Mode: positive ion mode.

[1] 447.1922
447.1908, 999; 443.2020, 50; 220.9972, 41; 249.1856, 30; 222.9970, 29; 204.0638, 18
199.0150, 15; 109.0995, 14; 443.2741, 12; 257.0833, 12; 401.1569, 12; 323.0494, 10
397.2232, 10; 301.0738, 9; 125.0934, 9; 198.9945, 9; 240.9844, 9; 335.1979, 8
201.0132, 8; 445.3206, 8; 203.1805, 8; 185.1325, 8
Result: Tentative composition C23H33ClNaO5+. A better scan would help confirm this. Observed at 10.8 min.

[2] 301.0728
165.0188, 999 C8H5O4+; 301.0714, 307 precursor; 183.0291, 120 C8H7O5+; 166.0195, 59
Result: Tentative composition C16H13O6+. A better scan would help confirm this. Observed at 11.1 min.

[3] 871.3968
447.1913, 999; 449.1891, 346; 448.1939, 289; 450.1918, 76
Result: Tentative composition C46H66Cl2NaO10+. Observed at 10.8 min.

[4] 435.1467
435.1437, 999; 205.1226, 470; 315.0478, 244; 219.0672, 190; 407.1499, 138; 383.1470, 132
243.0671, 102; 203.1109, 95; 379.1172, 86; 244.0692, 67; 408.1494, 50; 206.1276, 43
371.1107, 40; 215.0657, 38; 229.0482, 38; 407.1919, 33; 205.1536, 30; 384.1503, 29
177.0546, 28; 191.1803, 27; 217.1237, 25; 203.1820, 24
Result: Tentative composition C25H23O7+. A better scan would help confirm this. Observed at 11.3 min.

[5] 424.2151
368.1487, 999 C21H22NO5+ (C4H8 lost); 369.1525, 251; 424.2088, 131; 301.0724, 102; 297.1008, 46; 282.0773, 41 C16H12NO4+
165.0174, 40
Result: C25H30NO5+; most likely C25H29NO5 as [M+H]+. No structure assigned. Observed at 11.9 min.

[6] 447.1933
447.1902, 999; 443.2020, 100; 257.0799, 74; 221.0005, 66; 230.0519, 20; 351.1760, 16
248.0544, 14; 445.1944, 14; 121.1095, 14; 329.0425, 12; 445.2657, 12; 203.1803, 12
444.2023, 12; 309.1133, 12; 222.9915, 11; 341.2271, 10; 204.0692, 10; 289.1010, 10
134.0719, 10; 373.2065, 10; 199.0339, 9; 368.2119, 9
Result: The ion is C23H33ClNaO5+. A better scan would help confirm this. Observed at 10.8 min.

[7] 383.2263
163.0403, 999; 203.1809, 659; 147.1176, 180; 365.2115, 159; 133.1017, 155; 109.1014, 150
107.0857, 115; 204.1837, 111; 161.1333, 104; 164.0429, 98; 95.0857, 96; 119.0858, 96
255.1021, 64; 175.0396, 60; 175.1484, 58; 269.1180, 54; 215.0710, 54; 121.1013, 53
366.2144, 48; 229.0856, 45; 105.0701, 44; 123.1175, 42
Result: The ion is C24H31O4+. Observed at 11.5 min.

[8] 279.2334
279.2307, 999 precursor; 95.0853, 711 C7H11+; 81.0697, 369 C6H9+; 109.1021, 305 C8H13+; 123.1164, 298 C9H15+; 149.0233, 251
137.1315, 144; 85.0283, 129 C4H5O2+; 163.1469, 106; 93.0687, 101; 131.0856, 101 C10H11+; 159.1192, 97
223.1663, 92; 261.2242, 89; 243.2117, 88 C18H27+ (2 H2O lost); 149.1347, 86; 121.0995, 83; 173.1343, 81
209.1527, 80; 151.1479, 70 C11H19+; 123.0893, 67; 265.2170, 67 C17H29O2+ (CH2 lost)
Result: The ion is C18H31O2+. A better scan would help confirm this. Observed at 10.7 min.

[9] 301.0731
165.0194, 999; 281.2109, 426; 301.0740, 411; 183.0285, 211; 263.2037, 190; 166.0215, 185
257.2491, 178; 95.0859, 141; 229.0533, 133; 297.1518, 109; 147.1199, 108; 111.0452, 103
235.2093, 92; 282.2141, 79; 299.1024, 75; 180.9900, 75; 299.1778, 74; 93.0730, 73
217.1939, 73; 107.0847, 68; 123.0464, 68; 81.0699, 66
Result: Tentative composition C16H13O6+. Observed at 11.2 min.

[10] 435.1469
435.1446, 999 precursor; 219.0655, 211 C12H11O4+; 243.0656, 196 C14H11O4+; 407.1502, 191 C24H23O6+ (CO lost); 315.0478, 109; 244.0722, 85 C14H12O4+•
229.0530, 60; 215.0704, 50 C13H11O3+; 177.0546, 40 C10H9O3+; 191.0709, 37 C11H11O3+; 220.0693, 32; 257.0817, 31 C15H13O4+
417.1353, 29 C25H21O6+ (H2O lost); 408.1519, 25; 187.0743, 22; 225.0548, 21 C14H9O3+; 203.1063, 20 C13H15O2+; 245.0802, 19 C14H13O4+
217.0901, 13; 316.0514, 12; 382.1376, 12; 199.0172, 12
Result: Tentative composition C25H23O7+. Observed at 11.3 min.

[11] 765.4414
203.1810, 999; 163.0401, 842 C9H7O3+; 365.2124, 818 C24H29O3+; 383.2226, 423 C24H31O4+; 366.2151, 203; 204.1835, 160
109.1013, 148 C8H13+; 384.2254, 111; 147.1175, 108 C11H15+; 133.1014, 92 C10H13+; 269.1177, 92 C17H17O3+; 255.1022, 91 C16H15O3+
164.0430, 86; 215.0710, 74 C13H11O3+; 161.1328, 68 C12H17+; 95.0856, 68 C7H11+; 107.0858, 66 C8H11+; 213.0555, 60 C13H9O3+
175.1487, 59 C13H19+; 201.0549, 52 C12H9O3+; 119.0857, 51 C9H11+; 189.0545, 42 C11H9O3+
Result: The ion is C48H61O8+. Class: Coumarins and derivatives. Observed at 11.5 min.

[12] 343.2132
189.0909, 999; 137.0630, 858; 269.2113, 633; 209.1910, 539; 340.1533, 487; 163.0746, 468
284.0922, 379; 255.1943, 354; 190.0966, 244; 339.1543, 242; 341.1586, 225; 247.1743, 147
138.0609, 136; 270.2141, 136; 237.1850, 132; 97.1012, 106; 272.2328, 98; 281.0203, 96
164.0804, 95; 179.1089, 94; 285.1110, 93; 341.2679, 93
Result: The ion is C18H31O6+. A better scan would help confirm this. Some main peaks are unassigned, so the spectrum may be mixed. Observed at 11.0 min.

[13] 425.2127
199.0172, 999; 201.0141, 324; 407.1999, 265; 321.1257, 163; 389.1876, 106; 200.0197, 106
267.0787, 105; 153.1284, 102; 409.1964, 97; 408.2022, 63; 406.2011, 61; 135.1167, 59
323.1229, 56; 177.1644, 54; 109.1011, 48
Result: C23H34ClO5+; most likely C23H33ClO5 as [M+H]+. No structure assigned. Observed at 10.8 min.

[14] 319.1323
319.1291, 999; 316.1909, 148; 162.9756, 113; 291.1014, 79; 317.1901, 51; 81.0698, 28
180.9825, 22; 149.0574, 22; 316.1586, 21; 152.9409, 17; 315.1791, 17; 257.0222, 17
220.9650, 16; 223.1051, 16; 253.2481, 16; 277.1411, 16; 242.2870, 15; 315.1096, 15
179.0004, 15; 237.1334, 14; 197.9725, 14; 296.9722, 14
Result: The ion is C19H20NaO3+. This ion alone may not settle the call. Observed at 11.8 min.

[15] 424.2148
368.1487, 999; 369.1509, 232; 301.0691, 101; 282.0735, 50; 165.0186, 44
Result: Tentative formulas, best first: C25H30NO5+ (41% of fragment height). Assuming C25H30NO5+: fragment formulas: 368.1487 C21H22NO5+, 165.0186 C8H5O4+. Losses from the precursor: C4H8 to 368.1487. Observed at 11.9 min.

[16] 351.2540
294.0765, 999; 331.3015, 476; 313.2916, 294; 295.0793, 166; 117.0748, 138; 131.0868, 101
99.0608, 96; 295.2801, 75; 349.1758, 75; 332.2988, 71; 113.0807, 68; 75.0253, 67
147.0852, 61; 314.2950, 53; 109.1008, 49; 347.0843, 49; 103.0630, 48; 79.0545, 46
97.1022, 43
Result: Tentative composition C21H35O4+. This ion alone may not settle the call. Some main peaks are unassigned, so the spectrum may be mixed. Observed at 11.8 min.

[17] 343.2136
269.2110, 999 C16H29O3+ (C2H2O3 lost); 209.1900, 853 C14H25O+; 255.1953, 700 C15H27O3+ (C3H4O3 lost); 272.2304, 651; 237.1843, 397 C15H25O2+; 265.1795, 191 C16H25O3+ (C2H6O3 lost)
191.1800, 160 C14H23+; 270.2153, 153; 247.1695, 132 C16H23O2+ (C2H8O4 lost); 210.1930, 122; 297.2063, 119 C17H29O4+ (CH2O2 lost); 256.1983, 116
273.2325, 98; 97.1003, 89; 111.1167, 87 C8H15+; 300.2249, 82; 115.0391, 78 C5H7O3+; 340.1549, 77
121.1007, 67 C9H13+; 109.1016, 66 C8H13+; 95.0861, 64 C7H11+; 238.1883, 61
Result: [M+H]+ of C18H30O6; a weak lead is 2-(1-carboxydodecyl)-5-oxooxolane-2-carboxylic acid, CCCCCCCCCCCC(C(=O)O)C1(C(=O)O)CCC(=O)O1 or something close to it. Observed at 10.9 min.
Chance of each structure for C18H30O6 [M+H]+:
  14% 2-(2-methoxycarbonyl-5-oxooxolan-2-yl)dodecanoic acid, CCCCCCCCCCC(C(=O)O)C1(C(=O)OC)CCC(=O)O1
  7% CCCCCCCCCCC(C(=O)OC)C1(C(=O)O)CCC(=O)O1 (in silico)
  6% 2-(1-carboxydodecyl)-5-oxooxolane-2-carboxylic acid, CCCCCCCCCCCC(C(=O)O)C1(C(=O)O)CCC(=O)O1
  73% other

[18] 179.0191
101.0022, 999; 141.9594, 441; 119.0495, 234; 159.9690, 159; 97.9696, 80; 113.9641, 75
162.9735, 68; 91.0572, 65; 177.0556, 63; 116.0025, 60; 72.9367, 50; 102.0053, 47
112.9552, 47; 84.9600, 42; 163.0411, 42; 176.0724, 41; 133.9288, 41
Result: Tentative composition C4H12NaO2S2+. A better scan would help confirm this. Observed at 10.9 min.

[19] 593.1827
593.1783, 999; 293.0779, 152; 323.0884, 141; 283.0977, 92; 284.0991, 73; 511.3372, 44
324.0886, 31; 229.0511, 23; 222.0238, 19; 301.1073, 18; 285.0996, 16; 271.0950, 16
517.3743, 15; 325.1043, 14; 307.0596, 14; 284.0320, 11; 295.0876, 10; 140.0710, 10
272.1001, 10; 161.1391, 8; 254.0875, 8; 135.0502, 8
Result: Low-mass fragments fit 161.1391 C6H17N4O+, 140.0710 C7H10NO2+. Observed at 11.2 min.

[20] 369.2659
95.0857, 999 C7H11+; 109.1007, 716 C8H13+; 93.0694, 611 C7H9+; 135.1165, 564 C10H15+; 121.1016, 522 C9H13+; 107.0852, 503 C8H11+
81.0697, 475 C6H9+; 249.2209, 371 C17H29O+; 291.2295, 351; 149.1319, 293 C11H17+; 231.2084, 230; 67.0550, 217 C5H7+
365.1324, 175; 292.2342, 150; 133.1014, 146 C10H13+; 79.0556, 141; 119.0849, 123 C9H11+; 91.0546, 118 C7H7+
147.1173, 117 C11H15+; 123.1152, 115; 175.1481, 112 C13H19+; 83.0864, 109 C6H11+
Result: C21H37O5+; most likely C21H36O5 as [M+H]+. No structure assigned. Observed at 11.8 min.
Chance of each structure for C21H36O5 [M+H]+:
  14% 1,4r-diacetoxy-2r-hydroxy-n-heptadec-16-yne, C#CCCCCCCCCCCCC(CC(O)COC(C)=O)OC(C)=O
  86% other

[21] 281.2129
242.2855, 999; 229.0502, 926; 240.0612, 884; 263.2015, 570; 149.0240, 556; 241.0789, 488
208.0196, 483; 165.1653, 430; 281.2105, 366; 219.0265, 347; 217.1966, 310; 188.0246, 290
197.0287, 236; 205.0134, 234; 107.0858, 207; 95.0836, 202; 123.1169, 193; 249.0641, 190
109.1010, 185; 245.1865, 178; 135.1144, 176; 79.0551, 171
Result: Tentative composition C17H29O3+. Some main peaks are unassigned, so the spectrum may be mixed. Observed at 11.1 min.

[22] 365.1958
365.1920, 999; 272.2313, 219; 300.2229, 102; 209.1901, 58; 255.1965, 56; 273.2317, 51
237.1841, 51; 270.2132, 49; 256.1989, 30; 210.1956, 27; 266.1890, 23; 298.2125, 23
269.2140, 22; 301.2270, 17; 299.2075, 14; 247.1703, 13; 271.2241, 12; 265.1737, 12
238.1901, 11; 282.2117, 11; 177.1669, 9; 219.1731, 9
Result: Tentative composition C18H30NaO6+. This ion alone may not settle the call. Observed at 10.9 min.

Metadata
MS platform: Maxis II HD Bruker q-TOF
Study design: A spectral library dataset of NIH natural products plate 15 acquired with different MS/MS precursor filtering (isolation) windows from 0.5 to 10 Da. The design tests how window width affects acquisition; blanks are included.
Sample metadata: material: NIH natural products library plate 15; method: filtering window 9 Da
Project: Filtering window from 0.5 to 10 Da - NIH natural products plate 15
